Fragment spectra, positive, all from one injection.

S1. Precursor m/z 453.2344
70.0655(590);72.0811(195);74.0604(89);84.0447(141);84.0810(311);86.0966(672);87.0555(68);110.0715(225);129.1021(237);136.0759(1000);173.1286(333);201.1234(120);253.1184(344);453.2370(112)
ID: C21H33N4O7+; most likely C21H32N4O7 as [M+H]+. No structure assigned. Class: Polypeptides. This scan alone may not settle the call. Confidence 0.85. Retention time: 128 s.
Peak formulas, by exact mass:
  m/z 453.2370 precursor
  m/z 253.1184 C12H17N2O4+
  m/z 201.1234 C9H17N2O3+
  m/z 173.1286 C8H17N2O2+
  m/z 136.0759 C8H10NO+
  m/z 129.1021 C6H13N2O+
  m/z 110.0715 C5H8N3+
  m/z 87.0555 C3H7N2O+
  m/z 86.0966 C5H12N+
  m/z 84.0810 C5H10N+
  m/z 84.0447 C4H6NO+
  m/z 74.0604 C3H8NO+
  m/z 72.0811 C4H10N+
  m/z 70.0655 C4H8N+

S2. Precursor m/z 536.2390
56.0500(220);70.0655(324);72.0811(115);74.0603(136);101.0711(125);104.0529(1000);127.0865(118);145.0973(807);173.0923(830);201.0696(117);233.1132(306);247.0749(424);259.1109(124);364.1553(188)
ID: Best ion formula, uncertain: C21H38N5O9S+. Confidence 0.50. Retention time: 130 s.
Peak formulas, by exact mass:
  m/z 233.1132 C9H17N2O5+
  m/z 173.0923 C7H13N2O3+
  m/z 145.0973 C6H13N2O2+
  m/z 127.0865 C6H11N2O+
  m/z 104.0529 C4H10NS+
  m/z 101.0711 C4H9N2O+
  m/z 74.0603 C3H8NO+
  m/z 72.0811 C4H10N+
  m/z 70.0655 C4H8N+
  m/z 56.0500 C3H6N+

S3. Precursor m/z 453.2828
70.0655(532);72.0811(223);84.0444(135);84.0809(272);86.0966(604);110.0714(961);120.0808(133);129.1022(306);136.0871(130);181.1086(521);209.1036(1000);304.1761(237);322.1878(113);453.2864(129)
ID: C21H37N6O5+; most likely C21H36N6O5 as [M+H]+. No structure assigned. Class: Polypeptides. Confidence 0.89. Retention time: 134 s.
Peak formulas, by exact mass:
  m/z 453.2864 precursor
  m/z 322.1878 C15H24N5O3+
  m/z 304.1761 C15H22N5O2+
  m/z 209.1036 C9H13N4O2+
  m/z 181.1086 C8H13N4O+
  m/z 136.0871 C7H10N3+
  m/z 129.1022 C6H13N2O+
  m/z 120.0808 C8H10N+
  m/z 110.0714 C5H8N3+
  m/z 86.0966 C5H12N+
  m/z 84.0809 C5H10N+
  m/z 84.0444 C4H6NO+
  m/z 72.0811 C4H10N+
  m/z 70.0655 C4H8N+

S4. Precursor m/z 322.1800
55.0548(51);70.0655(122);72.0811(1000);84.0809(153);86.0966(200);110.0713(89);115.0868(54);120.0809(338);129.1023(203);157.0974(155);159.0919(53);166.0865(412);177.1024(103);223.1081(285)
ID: Candidate ion formulas, none certain: C21H24NO2+, score 0.56. If right, neutral C21H23NO2, [M+H]+. Under C21H24NO2+: assigned ions: 166.0865 C9H12NO2+, 120.0809 C8H10N+, 86.0966 C5H12N+, 84.0809 C5H10N+, 72.0811 C4H10N+, 70.0655 C4H8N+, 55.0548 C4H7+. Retention time: 143 s.

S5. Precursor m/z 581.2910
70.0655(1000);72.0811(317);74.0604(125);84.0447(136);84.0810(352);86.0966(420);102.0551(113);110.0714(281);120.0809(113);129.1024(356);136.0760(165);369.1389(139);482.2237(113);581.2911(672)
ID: C24H42N6NaO9+; most likely C24H42N6O9 as [M+Na]+. No structure assigned. Class: Polypeptides. Another ion of the same compound would help confirm this. Confidence 0.87. Retention time: 152 s.
Peak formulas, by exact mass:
  m/z 581.2911 precursor
  m/z 136.0760 C8H10NO+
  m/z 129.1024 C6H13N2O+
  m/z 120.0809 C8H10N+
  m/z 110.0714 C5H8N3+
  m/z 102.0551 C4H8NO2+
  m/z 86.0966 C5H12N+
  m/z 84.0810 C5H10N+
  m/z 84.0447 C4H6NO+
  m/z 74.0604 C3H8NO+
  m/z 72.0811 C4H10N+
  m/z 70.0655 C4H8N+

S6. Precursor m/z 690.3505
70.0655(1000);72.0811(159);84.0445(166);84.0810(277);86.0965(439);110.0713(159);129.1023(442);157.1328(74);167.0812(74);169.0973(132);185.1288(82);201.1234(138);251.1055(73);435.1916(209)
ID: Low-mass fragments fit 169.0973 C8H13N2O2+, 129.1023 C6H13N2O+, 110.0713 C5H8N3+, 86.0965 C5H12N+, 84.0810 C5H10N+, 84.0445 C4H6NO+, 72.0811 C4H10N+, 70.0655 C4H8N+. Possible markers: 110.0713 (histidine immonium), 86.0965 (leucine or isoleucine immonium), 84.0810 (lysine or pipecolate immonium). Retention time: 156 s.

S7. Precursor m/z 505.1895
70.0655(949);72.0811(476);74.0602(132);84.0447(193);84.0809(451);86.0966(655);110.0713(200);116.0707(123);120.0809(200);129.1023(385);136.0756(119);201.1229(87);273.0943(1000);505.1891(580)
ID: Low-mass fragments fit 136.0756 C8H10NO+, 129.1023 C6H13N2O+, 120.0809 C8H10N+, 116.0707 C5H10NO2+, 110.0713 C5H8N3+, 86.0966 C5H12N+, 84.0809 C5H10N+, 84.0447 C4H6NO+, 74.0602 C3H8NO+, 72.0811 C4H10N+, 70.0655 C4H8N+. Possible markers: 120.0809 (phenylalanine immonium), 110.0713 (histidine immonium), 86.0966 (leucine or isoleucine immonium). Retention time: 157 s.

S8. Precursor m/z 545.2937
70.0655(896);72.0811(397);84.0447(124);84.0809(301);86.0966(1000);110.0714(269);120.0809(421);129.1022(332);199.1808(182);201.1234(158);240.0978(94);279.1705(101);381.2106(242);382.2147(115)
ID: Low-mass fragments fit 129.1022 C6H13N2O+, 120.0809 C8H10N+, 110.0714 C5H8N3+, 86.0966 C5H12N+, 84.0809 C5H10N+, 84.0447 C4H6NO+, 72.0811 C4H10N+, 70.0655 C4H8N+. Possible markers: 120.0809 (phenylalanine immonium), 110.0714 (histidine immonium), 86.0966 (leucine or isoleucine immonium). Candidate ion formulas, none certain: C23H41N6O9+, score 0.10. Retention time: 158 s.

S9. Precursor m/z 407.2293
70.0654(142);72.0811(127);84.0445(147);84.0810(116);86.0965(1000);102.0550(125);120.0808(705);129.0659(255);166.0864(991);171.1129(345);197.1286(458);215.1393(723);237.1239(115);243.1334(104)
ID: Tentatively Gln-Ile-Phe, CCC(C)C(NC(=O)C(N)CCC(N)=O)C(=O)NC(Cc1ccccc1)C(=O)O or a related isomer (C20H30N4O5, [M+H]+). Class: Polypeptides. Confidence 0.52. Retention time: 167 s.
Candidates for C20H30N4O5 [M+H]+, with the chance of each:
  Gln-Ile-Phe, CCC(C)C(NC(=O)C(N)CCC(N)=O)C(=O)NC(Cc1ccccc1)C(=O)O: 25%
  Gln-Leu-Phe, CC(C)CC(NC(=O)C(N)CCC(N)=O)C(=O)NC(Cc1ccccc1)C(=O)O: 8%
  something else: 67%
Peak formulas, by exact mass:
  m/z 243.1334 C11H19N2O4+
  m/z 237.1239 C12H17N2O3+
  m/z 215.1393 C10H19N2O3+
  m/z 197.1286 C10H17N2O2+
  m/z 171.1129 C8H15N2O2+
  m/z 166.0864 C9H12NO2+
  m/z 129.0659 C5H9N2O2+
  m/z 120.0808 C8H10N+
  m/z 102.0550 C4H8NO2+
  m/z 86.0965 C5H12N+
  m/z 84.0810 C5H10N+
  m/z 84.0445 C4H6NO+
  m/z 72.0811 C4H10N+
  m/z 70.0654 C4H8N+

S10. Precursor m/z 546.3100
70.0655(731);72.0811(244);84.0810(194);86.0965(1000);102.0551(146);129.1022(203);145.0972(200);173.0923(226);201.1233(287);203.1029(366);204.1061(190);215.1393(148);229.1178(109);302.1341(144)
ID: Best ion formula, uncertain: C24H44N5O9+. Confidence 0.55. Retention time: 168 s.
Peak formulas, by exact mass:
  m/z 302.1341 C12H20N3O6+
  m/z 229.1178 C10H17N2O4+
  m/z 215.1393 C10H19N2O3+
  m/z 203.1029 C8H15N2O4+
  m/z 201.1233 C9H17N2O3+
  m/z 173.0923 C7H13N2O3+
  m/z 145.0972 C6H13N2O2+
  m/z 129.1022 C6H13N2O+
  m/z 102.0551 C4H8NO2+
  m/z 86.0965 C5H12N+
  m/z 84.0810 C5H10N+
  m/z 72.0811 C4H10N+
  m/z 70.0655 C4H8N+

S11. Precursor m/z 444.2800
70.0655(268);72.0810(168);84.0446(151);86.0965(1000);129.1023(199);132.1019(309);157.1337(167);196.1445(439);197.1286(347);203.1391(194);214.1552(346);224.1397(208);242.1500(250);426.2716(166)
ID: Best ion formula, uncertain: C20H38N5O6+. Confidence 0.69. Retention time: 169 s.
Peak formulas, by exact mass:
  m/z 426.2716 C20H36N5O5+ loss of H2O
  m/z 242.1500 C11H20N3O3+
  m/z 224.1397 C11H18N3O2+
  m/z 214.1552 C10H20N3O2+
  m/z 203.1391 C9H19N2O3+
  m/z 197.1286 C10H17N2O2+
  m/z 196.1445 C10H18N3O+
  m/z 157.1337 C8H17N2O+
  m/z 132.1019 C6H14NO2+
  m/z 129.1023 C6H13N2O+
  m/z 86.0965 C5H12N+
  m/z 84.0446 C4H6NO+
  m/z 72.0810 C4H10N+
  m/z 70.0655 C4H8N+

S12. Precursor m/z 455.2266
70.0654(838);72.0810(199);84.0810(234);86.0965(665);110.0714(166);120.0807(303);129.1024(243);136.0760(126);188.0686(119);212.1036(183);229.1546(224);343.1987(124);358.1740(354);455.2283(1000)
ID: C22H32N4NaO5+; most likely C22H32N4O5 as [M+Na]+. No structure assigned. Confidence 0.85. Retention time: 172 s.
Peak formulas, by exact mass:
  m/z 455.2283 precursor
  m/z 358.1740 C17H25N3NaO4+ loss of C5H7NO
  m/z 229.1546 C11H21N2O3+
  m/z 188.0686 C9H11NNaO2+
  m/z 136.0760 C8H10NO+
  m/z 129.1024 C6H13N2O+
  m/z 120.0807 C8H10N+
  m/z 110.0714 C5H8N3+
  m/z 86.0965 C5H12N+
  m/z 84.0810 C5H10N+
  m/z 72.0810 C4H10N+
  m/z 70.0654 C4H8N+

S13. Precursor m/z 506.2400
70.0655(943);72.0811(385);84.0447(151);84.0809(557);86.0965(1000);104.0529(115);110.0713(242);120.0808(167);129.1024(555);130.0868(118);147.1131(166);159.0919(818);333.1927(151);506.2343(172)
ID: Low-mass fragments fit 159.0919 C10H11N2+, 147.1131 C6H15N2O2+, 130.0868 C6H12NO2+, 129.1024 C6H13N2O+, 120.0808 C8H10N+, 110.0713 C5H8N3+, 86.0965 C5H12N+, 84.0809 C5H10N+, 84.0447 C4H6NO+, 72.0811 C4H10N+, 70.0655 C4H8N+. Possible markers: 159.0919 (tryptophan immonium), 120.0808 (phenylalanine immonium), 110.0713 (histidine immonium). Candidate ion formulas, none certain: C27H32N5O5+, score 0.09. Retention time: 172 s.

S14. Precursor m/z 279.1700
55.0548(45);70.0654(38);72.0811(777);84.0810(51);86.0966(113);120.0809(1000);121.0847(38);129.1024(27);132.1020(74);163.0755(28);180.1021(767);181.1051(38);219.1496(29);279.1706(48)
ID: Tentatively COC(=O)C(Cc1ccccc1)NC(=O)C(N)C(C)C or a related isomer (C15H22N2O3, [M+H]+). Class: Carboxylic acids and derivatives. Confidence 0.59. Retention time: 173 s.
Candidates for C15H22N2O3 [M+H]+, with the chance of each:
  COC(=O)C(Cc1ccccc1)NC(=O)C(N)C(C)C: 59%
  methyl 2-(2-aminopentanoylamino)-3-phenylpropanoate, CCCC(N)C(=O)NC(Cc1ccccc1)C(=O)OC: 8%
  something else: 33%
Peak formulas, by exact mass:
  m/z 279.1706 precursor
  m/z 180.1021 C10H14NO2+ loss of C5H9NO
  m/z 132.1020 C6H14NO2+
  m/z 120.0809 C8H10N+
  m/z 86.0966 C5H12N+
  m/z 84.0810 C5H10N+
  m/z 72.0811 C4H10N+
  m/z 55.0548 C4H7+

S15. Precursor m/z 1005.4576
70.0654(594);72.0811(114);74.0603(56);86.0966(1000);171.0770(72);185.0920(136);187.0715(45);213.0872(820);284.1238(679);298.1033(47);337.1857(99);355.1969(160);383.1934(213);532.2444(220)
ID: Low-mass fragments fit 86.0966 C5H12N+, 74.0603 C3H8NO+, 72.0811 C4H10N+, 70.0654 C4H8N+. Possible markers: 86.0966 (leucine or isoleucine immonium), 70.0654 (proline immonium). Retention time: 177 s.

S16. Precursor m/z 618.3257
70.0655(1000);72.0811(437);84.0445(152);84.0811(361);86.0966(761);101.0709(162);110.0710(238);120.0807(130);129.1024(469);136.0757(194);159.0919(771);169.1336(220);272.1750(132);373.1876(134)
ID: Low-mass fragments fit 169.1336 C9H17N2O+, 159.0919 C10H11N2+, 136.0757 C8H10NO+, 129.1024 C6H13N2O+, 120.0807 C8H10N+, 110.0710 C5H8N3+, 101.0709 C4H9N2O+, 86.0966 C5H12N+, 84.0811 C5H10N+, 84.0445 C4H6NO+, 72.0811 C4H10N+, 70.0655 C4H8N+. Possible markers: 159.0919 (tryptophan immonium), 136.0757 (tyrosine immonium), 110.0710 (histidine immonium). Retention time: 182 s.

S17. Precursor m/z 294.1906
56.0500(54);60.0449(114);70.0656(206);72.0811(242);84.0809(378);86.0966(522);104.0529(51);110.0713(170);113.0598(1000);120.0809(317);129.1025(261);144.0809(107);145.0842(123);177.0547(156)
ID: Best ion formula, uncertain: C13H28NO6+. This spectrum alone may not be enough to confirm it. Confidence 0.65. Retention time: 185 s.
Peak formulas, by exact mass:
  m/z 113.0598 C6H9O2+

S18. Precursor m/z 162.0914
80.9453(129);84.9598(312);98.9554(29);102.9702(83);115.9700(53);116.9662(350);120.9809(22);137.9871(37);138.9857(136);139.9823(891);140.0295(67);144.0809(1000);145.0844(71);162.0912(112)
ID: Best ion formula, uncertain: C10H12NO+. Another ion of the same compound would help confirm this. Much of the strong signal is not assigned to this ion. Retention time: 186 s.

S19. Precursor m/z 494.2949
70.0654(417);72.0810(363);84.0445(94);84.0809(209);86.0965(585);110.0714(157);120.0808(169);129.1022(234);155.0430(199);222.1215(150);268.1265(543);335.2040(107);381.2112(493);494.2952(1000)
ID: C22H41N5NaO6+; most likely C22H41N5O6 as [M+Na]+. No structure assigned. Another ion of the same compound would help confirm this. Confidence 0.82. Retention time: 190 s.
Peak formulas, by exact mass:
  m/z 494.2952 precursor
  m/z 381.2112 C16H30N4NaO5+
  m/z 335.2040 C15H28N4NaO3+
  m/z 268.1265 C10H19N3NaO4+
  m/z 222.1215 C9H17N3NaO2+
  m/z 155.0430 C4H8N2NaO3+
  m/z 129.1022 C6H13N2O+
  m/z 120.0808 C8H10N+
  m/z 110.0714 C5H8N3+
  m/z 86.0965 C5H12N+
  m/z 84.0809 C5H10N+
  m/z 84.0445 C4H6NO+
  m/z 72.0810 C4H10N+
  m/z 70.0654 C4H8N+

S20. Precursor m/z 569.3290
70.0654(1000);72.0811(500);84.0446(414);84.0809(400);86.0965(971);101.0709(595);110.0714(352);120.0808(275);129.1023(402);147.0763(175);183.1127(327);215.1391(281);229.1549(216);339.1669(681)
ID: C26H45N6O8+; most likely C26H44N6O8 as [M+H]+. No structure assigned. Confidence 0.89. Retention time: 196 s.
Candidates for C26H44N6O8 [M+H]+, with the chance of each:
  CCC(C)C(NC(=O)C(CCC(N)=O)NC(=O)C(NC(=O)C1CCC(=O)N1)C(C)C)C(=O)NC(C(=O)O)C(C)C (in silico): 6%
  CC(C)CC(NC(=O)C(CCC(N)=O)NC(=O)C(NC(=O)C1CCC(=O)N1)C(C)C)C(=O)NC(C(=O)O)C(C)C (in silico): 5%
  something else: 89%
Peak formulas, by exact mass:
  m/z 339.1669 C15H23N4O5+
  m/z 229.1549 C11H21N2O3+
  m/z 215.1391 C10H19N2O3+
  m/z 183.1127 C9H15N2O2+
  m/z 147.0763 C5H11N2O3+
  m/z 129.1023 C6H13N2O+
  m/z 120.0808 C8H10N+
  m/z 110.0714 C5H8N3+
  m/z 101.0709 C4H9N2O+
  m/z 86.0965 C5H12N+
  m/z 84.0809 C5H10N+
  m/z 84.0446 C4H6NO+
  m/z 72.0811 C4H10N+
  m/z 70.0654 C4H8N+

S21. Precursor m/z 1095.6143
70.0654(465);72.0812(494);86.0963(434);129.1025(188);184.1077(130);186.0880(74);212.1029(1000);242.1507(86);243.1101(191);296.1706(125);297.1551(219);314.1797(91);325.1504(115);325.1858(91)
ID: Best ion formula, uncertain: C48H83N14O15+. Confidence 0.69. Retention time: 202 s.
Peak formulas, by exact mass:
  m/z 243.1101 C10H11N8+
  m/z 242.1507 C11H20N3O3+
  m/z 212.1029 C9H14N3O3+
  m/z 186.0880 C7H12N3O3+
  m/z 184.1077 C8H14N3O2+
  m/z 129.1025 C6H13N2O+
  m/z 86.0963 C5H12N+
  m/z 72.0812 C4H10N+
  m/z 70.0654 C4H8N+

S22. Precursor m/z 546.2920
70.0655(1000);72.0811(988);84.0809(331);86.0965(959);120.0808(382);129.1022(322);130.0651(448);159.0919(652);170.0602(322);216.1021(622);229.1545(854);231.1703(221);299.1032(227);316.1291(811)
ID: Best ion formula, uncertain: C27H40N5O7+. Confidence 0.65. Retention time: 203 s.
Candidates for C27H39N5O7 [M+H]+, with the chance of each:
  CCC(C)C(NC(=O)CCC(=O)O)C(=O)NC(C(=O)NC(Cc1c[nH]c2ccccc12)C(=O)NO)C(C)CC: 6%
  CC(C)CC(NC(=O)C(Cc1c[nH]c2ccccc12)NC(=O)C(CCC(=O)O)NC(=O)C(N)C(C)C)C(=O)O (in silico): 4%
  something else: 90%
Peak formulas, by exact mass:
  m/z 316.1291 C16H18N3O4+
  m/z 299.1032 C16H15N2O4+
  m/z 231.1703 C11H23N2O3+
  m/z 229.1545 C11H21N2O3+
  m/z 216.1021 C13H14NO2+
  m/z 170.0602 C11H8NO+
  m/z 159.0919 C10H11N2+
  m/z 130.0651 C9H8N+
  m/z 129.1022 C6H13N2O+
  m/z 120.0808 C8H10N+
  m/z 86.0965 C5H12N+
  m/z 84.0809 C5H10N+
  m/z 72.0811 C4H10N+
  m/z 70.0655 C4H8N+

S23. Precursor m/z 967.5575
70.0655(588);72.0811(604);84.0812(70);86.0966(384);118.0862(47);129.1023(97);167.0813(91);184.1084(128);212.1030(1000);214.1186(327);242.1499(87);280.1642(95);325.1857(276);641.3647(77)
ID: Best ion formula, uncertain: C43H75N12O13+. Confidence 0.70. Retention time: 204 s.
Peak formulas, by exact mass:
  m/z 242.1499 C11H20N3O3+
  m/z 214.1186 C9H16N3O3+
  m/z 212.1030 C9H14N3O3+
  m/z 184.1084 C8H14N3O2+
  m/z 167.0813 C8H11N2O2+
  m/z 129.1023 C6H13N2O+
  m/z 118.0862 C5H12NO2+
  m/z 86.0966 C5H12N+
  m/z 84.0812 C5H10N+
  m/z 72.0811 C4H10N+
  m/z 70.0655 C4H8N+

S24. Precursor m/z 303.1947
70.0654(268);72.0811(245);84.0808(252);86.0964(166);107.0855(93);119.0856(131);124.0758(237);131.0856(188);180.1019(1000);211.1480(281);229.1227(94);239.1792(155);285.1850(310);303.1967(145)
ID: Losses from the precursor: H2O to 285.1850, CH2O2 + H2O to 239.1792. Low-mass fragments fit 131.0856 C10H11+, 124.0758 C7H10NO+, 119.0856 C9H11+, 107.0855 C8H11+, 86.0964 C5H12N+, 84.0808 C5H10N+, 72.0811 C4H10N+, 70.0654 C4H8N+. Possible markers: 86.0964 (leucine or isoleucine immonium), 84.0808 (lysine or pipecolate immonium), 70.0654 (proline immonium). Retention time: 205 s.

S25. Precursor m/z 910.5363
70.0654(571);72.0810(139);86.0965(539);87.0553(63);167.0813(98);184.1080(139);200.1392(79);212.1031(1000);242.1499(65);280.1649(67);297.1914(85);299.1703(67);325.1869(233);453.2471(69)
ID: Low-mass fragments fit 87.0553 C3H7N2O+, 86.0965 C5H12N+, 72.0810 C4H10N+, 70.0654 C4H8N+. Possible markers: 86.0965 (leucine or isoleucine immonium), 70.0654 (proline immonium). Retention time: 205 s.

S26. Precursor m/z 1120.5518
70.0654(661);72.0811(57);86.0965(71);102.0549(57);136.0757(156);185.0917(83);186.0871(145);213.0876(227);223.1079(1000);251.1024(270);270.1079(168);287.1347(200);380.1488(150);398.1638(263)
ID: Low-mass fragments fit 136.0757 C8H10NO+, 102.0549 C4H8NO2+, 86.0965 C5H12N+, 72.0811 C4H10N+, 70.0654 C4H8N+. Possible markers: 136.0757 (tyrosine immonium), 70.0654 (proline immonium). Retention time: 207 s.

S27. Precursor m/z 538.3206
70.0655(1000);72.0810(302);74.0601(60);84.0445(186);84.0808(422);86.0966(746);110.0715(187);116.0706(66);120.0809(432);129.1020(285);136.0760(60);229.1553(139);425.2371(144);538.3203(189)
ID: Low-mass fragments fit 136.0760 C8H10NO+, 120.0809 C8H10N+, 116.0706 C5H10NO2+, 86.0966 C5H12N+, 84.0808 C5H10N+, 84.0445 C4H6NO+, 74.0601 C3H8NO+, 72.0810 C4H10N+, 70.0655 C4H8N+. Possible markers: 120.0809 (phenylalanine immonium), 86.0966 (leucine or isoleucine immonium), 84.0808 (lysine or pipecolate immonium). Retention time: 209 s.

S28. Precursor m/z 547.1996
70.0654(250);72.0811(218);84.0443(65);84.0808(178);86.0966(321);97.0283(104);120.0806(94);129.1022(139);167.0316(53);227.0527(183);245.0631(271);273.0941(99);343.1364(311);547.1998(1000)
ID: Low-mass fragments fit 129.1022 C6H13N2O+, 120.0806 C8H10N+, 97.0283 C5H5O2+, 86.0966 C5H12N+, 84.0808 C5H10N+, 84.0443 C4H6NO+, 72.0811 C4H10N+, 70.0654 C4H8N+. Possible markers: 120.0806 (phenylalanine immonium), 86.0966 (leucine or isoleucine immonium), 84.0808 (lysine or pipecolate immonium). Candidate ion formulas, none certain: C20H31N6O12+, score 0.08. Retention time: 210 s.

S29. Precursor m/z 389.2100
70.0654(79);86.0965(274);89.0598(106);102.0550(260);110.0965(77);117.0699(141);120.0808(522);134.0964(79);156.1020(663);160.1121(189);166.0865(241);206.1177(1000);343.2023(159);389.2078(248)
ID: Candidate ion formulas, none certain: C18H33N2O5S+, score 0.57. If right, neutral C18H32N2O5S, [M+H]+. Under C18H33N2O5S+: fragment formulas: 206.1177 C12H16NO2+, 166.0865 C9H12NO2+, 160.1121 C11H14N+, 156.1020 C8H14NO2+, 134.0964 C9H12N+, 120.0808 C8H10N+, 117.0699 C9H9+, 110.0965 C7H12N+, 102.0550 C4H8NO2+, 86.0965 C5H12N+, 70.0654 C4H8N+. Retention time: 211 s.

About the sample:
Organism or sample type: Homo sapiens
Instrument: Q Exactive
Preparation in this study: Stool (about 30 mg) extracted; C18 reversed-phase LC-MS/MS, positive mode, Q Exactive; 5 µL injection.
Clinical group: inflammatory bowel disease
Method: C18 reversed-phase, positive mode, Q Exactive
Material: feces
Project: SEED - Hyperbaric
